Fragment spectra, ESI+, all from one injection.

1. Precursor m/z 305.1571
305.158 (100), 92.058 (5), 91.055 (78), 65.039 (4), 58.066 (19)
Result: [M+Na]+ of C12H26O7, probably Hexaethylene glycol, OCCOCCOCCOCCOCCOCCO. Likely class: Organooxygen compounds. This ion alone may not settle the call. Eluted at 29.1 min.
Peak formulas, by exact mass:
- m/z 305.158 precursor
- m/z 91.055 C7H7+
- m/z 65.039 C5H5+

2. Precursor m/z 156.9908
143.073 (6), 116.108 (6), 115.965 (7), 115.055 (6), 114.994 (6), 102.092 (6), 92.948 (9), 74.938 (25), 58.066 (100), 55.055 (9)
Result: Unknown. Eluted at 29.0 min.

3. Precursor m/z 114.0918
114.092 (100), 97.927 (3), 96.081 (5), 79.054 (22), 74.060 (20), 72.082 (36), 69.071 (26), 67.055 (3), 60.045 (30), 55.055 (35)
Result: [M+H]+ of C6H11NO; best candidate, uncertain: Caprolactam, OC1=NCCCCC1. Eluted at 29.0 min.
Ranked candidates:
- Caprolactam, OC1=NCCCCC1 as [M+H]+ (50%)
- beta-Homovaline, CC(C)C(N)CC(=O)O as [M+H-H2O]+ (5%)
- none of these (45%)
Peak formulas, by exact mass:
- m/z 114.092 precursor
- m/z 96.081 C6H10N+ (loss of H2O)
- m/z 79.054 C6H7+ (loss of H2O + NH3)
- m/z 74.060 C3H8NO+ (loss of C3H4)
- m/z 72.082 C4H10N+ (loss of C2H2O)
- m/z 69.071 C5H9+ (loss of CH3NO)
- m/z 67.055 C5H7+ (loss of CH5NO)
- m/z 60.045 C2H6NO+ (loss of C4H6)
- m/z 55.055 C4H7+ (loss of C2H5NO)

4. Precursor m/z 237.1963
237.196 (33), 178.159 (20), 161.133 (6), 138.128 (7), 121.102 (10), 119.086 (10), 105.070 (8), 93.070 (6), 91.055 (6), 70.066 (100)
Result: Likely formula C14H24N2O ([M+H]+, ion C14H25N2O+). Eluted at 29.1 min.
Peak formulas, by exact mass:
- m/z 237.196 precursor
- m/z 178.159 C12H20N+ (loss of C2H5NO)
- m/z 161.133 C12H17+ (loss of C2H8N2O)
- m/z 138.128 C9H16N+ (loss of C5H9NO)
- m/z 121.102 C9H13+
- m/z 119.086 C9H11+
- m/z 105.070 C8H9+
- m/z 93.070 C7H9+
- m/z 91.055 C7H7+
- m/z 70.066 C4H8N+

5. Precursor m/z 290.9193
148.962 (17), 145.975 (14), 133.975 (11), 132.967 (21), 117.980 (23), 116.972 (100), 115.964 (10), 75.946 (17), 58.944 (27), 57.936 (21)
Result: Likely inorganic or metal-containing ion. Eluted at 29.0 min.

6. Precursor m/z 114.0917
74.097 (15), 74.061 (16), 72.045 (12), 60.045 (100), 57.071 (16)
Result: Likely formula C6H11NO ([M+H]+, ion C6H12NO+). Eluted at 29.1 min.
Peak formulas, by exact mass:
- m/z 74.061 C3H8NO+ (loss of C3H4)
- m/z 72.045 C3H6NO+ (loss of C3H6)
- m/z 60.045 C2H6NO+ (loss of C4H6)
- m/z 57.071 C4H9+ (loss of C2H3NO)

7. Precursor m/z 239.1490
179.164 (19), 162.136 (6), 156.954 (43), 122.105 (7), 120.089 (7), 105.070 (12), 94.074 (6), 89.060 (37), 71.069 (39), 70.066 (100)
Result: Small ions: 89.060 C4H9O2+. Possible markers: 89.060 (polyethylene glycol unit). Eluted at 29.0 min.

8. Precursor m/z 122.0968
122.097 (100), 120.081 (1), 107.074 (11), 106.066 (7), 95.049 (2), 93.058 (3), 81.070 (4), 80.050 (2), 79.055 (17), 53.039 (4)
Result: Likely formula C8H11N ([M+H]+, ion C8H12N+). This scan alone may not settle the call. Eluted at 29.0 min.
Ranked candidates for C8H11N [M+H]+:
- 2,4,6-Trimethylpyridine, Cc1cc(C)nc(C)c1 (41%)
- 2,3,6-trimethylpyridine, Cc1ccc(C)c(C)n1 (5%)
- none of these (54%)
Peak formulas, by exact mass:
- m/z 122.097 precursor
- m/z 107.074 C7H9N+•
- m/z 106.066 C7H8N+ (loss of CH4)
- m/z 93.058 C6H7N+•
- m/z 81.070 C6H9+ (loss of C2H3N)
- m/z 80.050 C5H6N+ (loss of C3H6)
- m/z 79.055 C6H7+ (loss of C2H5N)
- m/z 53.039 C4H5+ (loss of C4H7N)

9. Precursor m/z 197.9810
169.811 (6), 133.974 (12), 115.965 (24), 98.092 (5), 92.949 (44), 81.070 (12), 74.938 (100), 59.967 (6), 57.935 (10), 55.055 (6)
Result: Likely inorganic or metal-containing ion. Eluted at 29.1 min.

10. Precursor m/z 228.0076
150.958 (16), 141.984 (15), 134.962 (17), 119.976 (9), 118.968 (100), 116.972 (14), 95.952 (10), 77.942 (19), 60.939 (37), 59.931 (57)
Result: Likely inorganic or metal-containing ion. Eluted at 29.1 min.

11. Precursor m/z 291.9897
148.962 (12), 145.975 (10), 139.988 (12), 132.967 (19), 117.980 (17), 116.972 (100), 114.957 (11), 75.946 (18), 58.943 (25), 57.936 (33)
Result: Likely inorganic or metal-containing ion. Eluted at 29.1 min.

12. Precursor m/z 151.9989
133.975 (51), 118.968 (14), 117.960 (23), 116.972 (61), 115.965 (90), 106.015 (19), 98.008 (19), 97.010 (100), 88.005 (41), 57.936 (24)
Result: Likely inorganic or metal-containing ion. Eluted at 29.1 min.

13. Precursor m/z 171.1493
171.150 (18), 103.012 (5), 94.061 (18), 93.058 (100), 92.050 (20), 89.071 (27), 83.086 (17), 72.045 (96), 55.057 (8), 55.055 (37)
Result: Likely formula C9H18N2O ([M+H]+, ion C9H19N2O+). Eluted at 29.0 min.
Ranked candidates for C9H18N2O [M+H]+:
- 3-Cyclohexyl-1,1-dimethylurea, CN(C)C(=O)NC1CCCCC1 (35%)
- none of these (65%)
Peak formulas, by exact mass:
- m/z 171.150 precursor
- m/z 93.058 C6H7N+•
- m/z 92.050 C6H6N+ (loss of C3H13NO)
- m/z 89.071 C3H9N2O+ (loss of C6H10)
- m/z 83.086 C6H11+ (loss of C3H8N2O)
- m/z 72.045 C3H6NO+ (loss of C6H13N)
- m/z 55.055 C4H7+

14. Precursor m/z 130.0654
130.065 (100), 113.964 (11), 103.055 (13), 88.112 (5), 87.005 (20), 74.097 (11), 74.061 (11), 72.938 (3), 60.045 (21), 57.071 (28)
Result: Best ion formula, uncertain: C9H8N+. The call may need more than this one scan. Eluted at 29.0 min.

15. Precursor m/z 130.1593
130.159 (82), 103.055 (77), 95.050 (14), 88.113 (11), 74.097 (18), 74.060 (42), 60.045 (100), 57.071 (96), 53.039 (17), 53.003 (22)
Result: Composition C8H20N+; not identified further. Eluted at 29.0 min.

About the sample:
Instrument: Thermo-Fisher Q-Orbitrap MS/MS
Preparation in this study: UHPLC-Q-Exactive Orbitrap MS/MS of Chinese medicine extracts.
Title: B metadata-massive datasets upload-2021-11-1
